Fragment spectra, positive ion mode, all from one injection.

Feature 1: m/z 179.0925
179.0926:132 = precursor;
161.0962:59;
161.0825:39;
137.0823:999 = C6H9N4+ (loss of C2H2O);
120.0557:50 = C6H6N3+ (loss of C2H5NO);
119.0855:51;
105.0335:137;
95.0605:231 = C5H7N2+ (loss of C3H4N2O)
C8H11N4O+; most likely C8H10N4O as [M+H]+. No structure assigned. tR 0.2 min.

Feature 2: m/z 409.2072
409.2059:999 = precursor;
391.1943:11 = C17H28N4NaO5+ (loss of H2O);
379.1949:27 = C16H28N4NaO5+ (loss of CH2O);
335.2067:30 = C15H28N4NaO3+ (loss of C2H2O3);
281.1587:58 = C11H22N4NaO3+;
277.1547:31 = C15H21N2O3+;
273.1182:10;
264.1317:43 = C11H19N3NaO3+;
263.1476:243 = C11H20N4NaO2+;
249.1599:131 = C14H21N2O2+;
219.1504:11 = C13H19N2O+;
213.1231:39 = C10H17N2O3+;
199.1076:13 = C9H15N2O3+;
136.0756:190 = C8H10NO+;
133.0605:9;
120.0808:33 = C8H10N+;
86.0966:90 = C5H12N+
C17H30N4NaO6+; most likely C17H30N4O6 as [M+Na]+. No structure assigned. Another ion of the same compound would help confirm this. tR 0.9 min.

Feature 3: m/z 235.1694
235.1695:999 = precursor;
217.1953:235;
191.1791:63 = C14H23+ (loss of CO2);
179.1063:226 = C11H15O2+ (loss of C4H8);
177.1637:50 = C13H21+ (loss of C2H2O2);
175.1478:86 = C13H19+ (loss of C2H4O2);
165.1277:14 = C11H17O+ (loss of C4H6O);
161.1329:58 = C12H17+ (loss of C3H6O2);
147.1169:19 = C11H15+ (loss of C4H8O2);
135.1174:19 = C10H15+;
133.1013:46 = C10H13+;
119.0856:49 = C9H11+;
117.0700:15 = C9H9+;
109.1011:77 = C8H13+;
107.0858:20 = C8H11+;
105.0705:14 = C8H9+;
95.0854:89 = C7H11+;
81.0701:29 = C6H9+
C15H23O2+; most likely C15H22O2 as [M+H]+. No structure assigned. tR 0.2 min.
Chance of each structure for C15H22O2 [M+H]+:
  3,5-Ditert-butyl-4-hydroxybenzaldehyde, CC(C)(C)c1cc(C=O)cc(C(C)(C)C)c1O (47%)
  3,5-Di-tert-butylsalicylaldehyde, CC(C)(C)c1cc(C=O)c(O)c(C(C)(C)C)c1 (7%)
  not listed (46%)

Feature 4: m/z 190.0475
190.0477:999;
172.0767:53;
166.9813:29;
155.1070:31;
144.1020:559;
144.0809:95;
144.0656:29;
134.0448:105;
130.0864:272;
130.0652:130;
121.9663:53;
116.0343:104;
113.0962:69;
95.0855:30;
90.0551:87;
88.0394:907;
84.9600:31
The ion is C8H9NNaO3+. Another ion of the same compound would help confirm this. tR 0.9 min.

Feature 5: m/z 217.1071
217.1070:710 = precursor;
199.0966:96 = C10H15O4+ (loss of H2O);
173.0810:999 = C8H13O4+ (loss of C2H4O);
155.0705:894 = C8H11O3+ (loss of C2H6O2);
147.0804:59;
143.0854:36;
129.0698:319;
129.0550:180 = C6H9O3+ (loss of C4H8O2);
119.0855:46 = C9H11+ (loss of CH6O5);
117.0699:33;
111.0443:516 = C6H7O2+;
101.0598:99 = C5H9O2+;
91.0545:101 = C7H7+;
89.0599:128 = C4H9O2+;
83.0492:113 = C5H7O+
Tentatively Lactone G (AA-DEG), O=C1CCCCC(=O)OCCOCCO1 or a related isomer (C10H16O5, [M+H]+). tR 0.2 min.
Chance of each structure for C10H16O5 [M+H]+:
  Lactone G (AA-DEG), O=C1CCCCC(=O)OCCOCCO1 (38%)
  not listed (62%)

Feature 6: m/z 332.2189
314.2082:77 = C15H28N3O4+ (loss of H2O);
233.1499:59 = C10H21N2O4+ (loss of C5H9NO);
227.1758:61 = C12H23N2O2+;
215.1393:98 = C10H19N2O3+;
213.1599:306 = C11H21N2O2+;
199.1805:191 = C11H23N2O+;
185.1649:670 = C10H21N2O+;
130.0499:71 = C5H8NO3+;
120.0654:40 = C4H10NO3+;
86.0966:999 = C5H12N+
Tentatively Leu-Val-Thr, CC(C)CC(N)C(=O)NC(C(=O)NC(C(=O)O)C(C)O)C(C)C or a related isomer (C15H29N3O5, [M+H]+). Likely class: Polypeptides. tR 0.8 min.
Chance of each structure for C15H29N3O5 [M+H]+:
  Leu-Val-Thr, CC(C)CC(N)C(=O)NC(C(=O)NC(C(=O)O)C(C)O)C(C)C (9%)
  Val-Leu-Thr, CC(C)CC(NC(=O)C(N)C(C)C)C(=O)NC(C(=O)O)C(C)O (5%)
  Ile-Val-Thr, CCC(C)C(N)C(=O)NC(C(=O)NC(C(=O)O)C(C)O)C(C)C (4%)
  not listed (82%)

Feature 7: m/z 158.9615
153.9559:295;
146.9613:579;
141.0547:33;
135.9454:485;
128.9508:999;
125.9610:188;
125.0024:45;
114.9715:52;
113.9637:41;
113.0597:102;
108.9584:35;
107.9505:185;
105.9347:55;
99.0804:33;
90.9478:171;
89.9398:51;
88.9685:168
Reads as inorganic or metal-containing ion. tR 0.8 min.

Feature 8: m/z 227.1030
227.1031:85 = precursor;
209.0924:999 = C10H13N2O3+ (loss of H2O);
181.0974:664 = C9H13N2O2+ (loss of CH2O2);
84.0446:192 = C4H6NO+
Tentatively PyroGlu-Pro, O=C1CCC(C(=O)N2CCCC2C(=O)O)N1 or a related isomer (C10H14N2O4, [M+H]+). Likely class: Carboxylic acids and derivatives. tR 0.6 min.
Chance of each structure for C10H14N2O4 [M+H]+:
  PyroGlu-Pro, O=C1CCC(C(=O)N2CCCC2C(=O)O)N1 (50%)
  CC1=NC(C(=O)N2CCCC2C(=O)O)CO1 (5%)
  Cyclo(Pro-Glu), O=C(O)CCC1NC(=O)C2CCCN2C1=O (3%)
  not listed (42%)

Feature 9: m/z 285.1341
285.1342:999 = precursor;
268.1082:81 = C15H14N3O2+ (loss of NH3);
257.1396:156 = C14H17N4O+ (loss of CO);
240.1520:34;
240.1134:18;
224.1181:18;
212.1183:211 = C13H14N3+ (loss of C2H3NO2);
166.0612:136 = C7H8N3O2+;
142.1223:23;
138.0661:18;
120.0808:113 = C8H10N+;
110.0713:491 = C5H8N3+;
83.0605:27 = C4H7N2+;
82.0527:27
Likely CYCLO(-HIS-PHE), O=C1NC(Cc2cnc[nH]2)C(=O)NC1Cc1ccccc1 or a close isomer (C15H16N4O2, [M+H]+). Likely class: Carboxylic acids and derivatives. tR 0.9 min.
Chance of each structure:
  CYCLO(-HIS-PHE), O=C1NC(Cc2cnc[nH]2)C(=O)NC1Cc1ccccc1 as [M+H]+ (71%)
  Phe-his, NC(Cc1ccccc1)C(=O)NC(Cc1cnc[nH]1)C(=O)O as [M+H-H2O]+ (9%)
  not listed (20%)

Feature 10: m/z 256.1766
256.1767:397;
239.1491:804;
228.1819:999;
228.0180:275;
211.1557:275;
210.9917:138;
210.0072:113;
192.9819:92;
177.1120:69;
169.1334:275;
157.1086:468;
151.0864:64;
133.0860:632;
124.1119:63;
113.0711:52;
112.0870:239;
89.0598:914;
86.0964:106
Ion formula probably C10H26NO6+. tR 0.9 min.

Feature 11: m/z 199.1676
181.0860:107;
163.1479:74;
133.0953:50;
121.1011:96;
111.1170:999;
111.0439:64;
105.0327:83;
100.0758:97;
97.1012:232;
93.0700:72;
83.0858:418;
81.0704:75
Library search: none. No formula scored well. Low-mass fragments fit 111.1170 C8H15+, 97.1012 C7H13+, 83.0858 C6H11+. tR 0.3 min.

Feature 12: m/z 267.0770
267.0772:999 = precursor;
203.0793:459 = C9H12N2NaO2+ (loss of CH4OS);
176.0554:37;
135.0552:39 = C7H7N2O+;
120.0809:671 = C8H10N+;
89.0602:26
Ion formula probably C10H16N2NaO3S+. tR 0.6 min.
Chance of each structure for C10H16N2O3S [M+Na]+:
  Cyclo(L-Pro-OMet), C[S+]([O-])CCC1NC(=O)C2CCCN2C1=O (45%)
  not listed (55%)

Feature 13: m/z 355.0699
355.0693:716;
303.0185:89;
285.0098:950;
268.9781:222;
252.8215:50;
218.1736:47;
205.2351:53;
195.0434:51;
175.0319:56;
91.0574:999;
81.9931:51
Reads as siloxane background ion. tR 0.1 min.

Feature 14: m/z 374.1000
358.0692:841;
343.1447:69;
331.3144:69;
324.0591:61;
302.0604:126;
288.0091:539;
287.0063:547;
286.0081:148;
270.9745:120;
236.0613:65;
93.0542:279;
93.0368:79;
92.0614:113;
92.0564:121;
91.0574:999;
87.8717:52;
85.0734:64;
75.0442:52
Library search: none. Tentative formulas, best first: C18H20N3O2S2+ (53% of fragment height). Low-mass fragments fit 93.0542 C3H9O3+, 75.0442 C3H7O2+. tR 0.3 min.

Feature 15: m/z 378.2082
378.2101:92 = precursor;
342.1736:41;
279.1370:50 = C11H23N2O4S+ (loss of C5H9NO);
265.1219:127 = C10H21N2O4S+;
213.1602:81 = C11H21N2O2+;
201.1233:51 = C9H17N2O3+;
185.1651:278 = C10H21N2O+;
166.0535:999 = C5H12NO3S+;
149.0266:69 = C5H9O3S+;
134.0964:108 = C9H12N+;
86.0966:332 = C5H12N+;
75.0267:78 = C3H7S+
C16H32N3O5S+; most likely C16H31N3O5S as [M+H]+. No structure assigned. Likely class: Polypeptides. tR 0.6 min.
Chance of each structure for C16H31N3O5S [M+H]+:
  CC(C)CC(N)C(=O)NC(C(=O)NC(CCS(C)=O)C(=O)O)C(C)C (in silico) (12%)
  CCC(C)C(N)C(=O)NC(C(=O)NC(CCS(C)=O)C(=O)O)C(C)C (in silico) (7%)
  not listed (81%)

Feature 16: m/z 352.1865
352.1819:30;
277.1543:72 = C15H21N2O3+ (loss of C2H5NO2);
249.1599:437 = C14H21N2O2+;
247.1444:208 = C14H19N2O2+;
219.1495:655 = C13H19N2O+;
205.1177:33;
190.0478:69;
189.1238:58 = C8H17N2O3+;
172.0970:36;
154.0862:44 = C8H12NO2+;
136.0757:655 = C8H10NO+;
120.0808:999 = C8H10N+;
86.0966:310 = C5H12N+
Tentatively Phe-Val-Ser, CC(C)C(NC(=O)C(N)Cc1ccccc1)C(=O)NC(CO)C(=O)O or a related isomer (C17H25N3O5, [M+H]+). Likely class: Polypeptides. tR 0.9 min.
Chance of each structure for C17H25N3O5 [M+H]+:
  Phe-Val-Ser, CC(C)C(NC(=O)C(N)Cc1ccccc1)C(=O)NC(CO)C(=O)O (34%)
  Phe-Ser-Val, CC(C)C(NC(=O)C(CO)NC(=O)C(N)Cc1ccccc1)C(=O)O (6%)
  not listed (60%)

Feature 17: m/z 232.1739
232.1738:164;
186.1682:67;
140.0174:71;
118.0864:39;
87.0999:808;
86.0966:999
Tentatively H-Ile-Val-OH, CCC(C)C(N)C(=O)NC(C(=O)O)C(C)C or a related isomer (C11H22N2O3, [M+H]+). Likely class: Carboxylic acids and derivatives. What was isolated is the M+1 isotope of that ion. tR 0.9 min.

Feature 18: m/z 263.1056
263.1052:291 = precursor;
245.0948:120 = C10H17N2O3S+ (loss of H2O);
221.0955:300 = C8H17N2O3S+ (loss of C2H2O);
217.1006:213 = C9H17N2O2S+ (loss of CH2O2);
175.0901:73 = C7H15N2OS+ (loss of C3H4O3);
158.0637:76 = C7H12NOS+;
144.0656:859 = C6H10NO3+;
136.0759:42 = C8H10NO+;
134.0271:45 = C4H8NO2S+;
120.0479:107 = C4H10NOS+;
98.0601:999 = C5H8NO+;
86.0602:874 = C4H8NO+
Tentatively 2-acetamido-4-(2-acetamidoethylsulfanyl)butanoic acid, CC(=O)NCCSCCC(NC(C)=O)C(=O)O or a related isomer (C10H18N2O4S, [M+H]+). Likely class: Carboxylic acids and derivatives. tR 0.7 min.
Chance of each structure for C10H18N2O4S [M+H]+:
  2-acetamido-4-(2-acetamidoethylsulfanyl)butanoic acid, CC(=O)NCCSCCC(NC(C)=O)C(=O)O (37%)
  not listed (63%)

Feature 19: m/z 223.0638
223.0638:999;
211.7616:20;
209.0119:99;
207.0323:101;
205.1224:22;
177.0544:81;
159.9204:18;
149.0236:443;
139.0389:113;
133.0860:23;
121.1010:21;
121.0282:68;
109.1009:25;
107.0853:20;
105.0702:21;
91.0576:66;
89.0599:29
Reads as calcium adduct ion (CaC10H15O3+). tR 0.0 min.

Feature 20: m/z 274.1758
185.1286:368 = C9H17N2O2+ (loss of C3H7NO2);
161.0923:141 = C6H13N2O3+;
157.1338:773 = C8H17N2O+;
86.0966:999 = C5H12N+
C12H24N3O4+; most likely C12H23N3O4 as [M+H]+. No structure assigned. Likely class: Polypeptides. tR 0.6 min.
Chance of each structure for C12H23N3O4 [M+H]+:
  Ile-Ala-Ala, CCC(C)C(N)C(=O)NC(C)C(=O)NC(C)C(=O)O (13%)
  Leu-Ala-Ala, CC(C)CC(N)C(=O)NC(C)C(=O)NC(C)C(=O)O (7%)
  Ala-Ile-Ala, CCC(C)C(NC(=O)C(C)N)C(=O)NC(C)C(=O)O (5%)
  Ala-Leu-Ala, CC(C)CC(NC(=O)C(C)N)C(=O)NC(C)C(=O)O (3%)
  not listed (72%)

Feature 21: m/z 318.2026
300.1914:34;
219.1344:31;
213.1600:394 = C11H21N2O2+;
205.1185:51 = C8H17N2O4+;
187.1080:34;
185.1650:999 = C10H21N2O+;
130.0500:131 = C5H8NO3+;
88.0395:124 = C3H6NO2+;
86.0966:983 = C5H12N+
Tentatively Ile-Ser-Val, CCC(C)C(N)C(=O)NC(CO)C(=O)NC(C(=O)O)C(C)C or a related isomer (C14H27N3O5, [M+H]+). Likely class: Polypeptides. tR 0.5 min.

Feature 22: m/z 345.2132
327.2025:436 = C15H27N4O4+ (loss of H2O);
228.1339:158 = C10H18N3O3+;
210.1242:260 = C10H16N3O2+;
203.1393:175 = C9H19N2O3+;
200.1394:314 = C9H18N3O2+;
189.1230:197 = C8H17N2O3+;
185.1284:184 = C9H17N2O2+;
183.1130:722 = C9H15N2O2+;
182.1289:759 = C9H16N3O+;
161.0927:170 = C6H13N2O3+;
157.1338:392 = C8H17N2O+;
157.0971:99 = C7H13N2O2+;
155.1182:103 = C8H15N2O+;
129.1022:199 = C6H13N2O+;
118.0863:625 = C5H12NO2+;
86.0966:999 = C5H12N+;
84.0445:103 = C4H6NO+;
83.0606:136 = C4H7N2+
Ion formula probably C15H29N4O5+. tR 0.8 min.

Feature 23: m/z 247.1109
247.1109:231 = precursor;
199.1077:96 = C9H15N2O3+ (loss of CH4S);
182.0813:37;
116.0707:999 = C5H10NO2+;
104.0529:674 = C4H10NS+
Likely Methionylproline, CSCCC(N)C(=O)N1CCCC1C(=O)O or a close isomer (C10H18N2O3S, [M+H]+). Likely class: Carboxylic acids and derivatives. tR 0.6 min.
Chance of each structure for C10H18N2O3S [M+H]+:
  Methionylproline, CSCCC(N)C(=O)N1CCCC1C(=O)O (78%)
  not listed (22%)

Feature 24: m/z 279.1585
167.0343:202 = C8H7O4+;
149.0235:999 = C8H5O3+;
79.0545:113 = C6H7+
Tentatively Dibutyl terephthalate, CCCCOC(=O)c1ccc(C(=O)OCCCC)cc1 (C16H22O4, [M+H]+). Likely class: Benzene and substituted derivatives. tR 0.2 min.
Chance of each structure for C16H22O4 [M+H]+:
  Dibutyl terephthalate, CCCCOC(=O)c1ccc(C(=O)OCCCC)cc1 (52%)
  bis(2-methylpropyl) benzene-1,4-dicarboxylate, CC(C)COC(=O)c1ccc(C(=O)OCC(C)C)cc1 (9%)
  not listed (39%)

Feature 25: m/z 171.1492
171.1496:999 = precursor;
153.1277:47;
153.0915:48;
143.0861:39;
135.1168:151;
125.1326:41;
125.0960:55 = C8H13O+ (loss of CH6N2);
111.1169:61 = C8H15+ (loss of CH4N2O);
111.0803:69 = C7H11O+ (loss of C2H8N2);
111.0442:52;
109.1010:58 = C8H13+ (loss of CH6N2O);
107.0854:127 = C8H11+ (loss of CH8N2O);
97.1012:353 = C7H13+ (loss of C2H6N2O);
97.0648:141 = C6H9O+ (loss of C3H10N2);
93.0697:72 = C7H9+ (loss of C2H10N2O);
89.0710:737 = C3H9N2O+ (loss of C6H10);
83.0858:378 = C6H11+ (loss of C3H8N2O);
83.0493:38 = C5H7O+ (loss of C4H12N2)
C9H19N2O+; most likely C9H18N2O as [M+H]+. No structure assigned. tR 0.2 min.
Chance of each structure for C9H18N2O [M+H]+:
  3-Cyclohexyl-1,1-dimethylurea, CN(C)C(=O)NC1CCCCC1 (24%)
  1-Cyclohexyl-3-ethylurea, CCNC(=O)NC1CCCCC1 (5%)
  not listed (71%)

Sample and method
Source: Amycolatopsis
Acquired on: Q-Exactive
Study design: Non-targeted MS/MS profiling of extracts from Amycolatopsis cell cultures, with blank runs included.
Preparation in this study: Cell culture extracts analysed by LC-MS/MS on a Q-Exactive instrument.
Material: cell culture extract
Method: Q-Exactive LC-MS/MS
Study: Amycolatopsis Extracts
Accession: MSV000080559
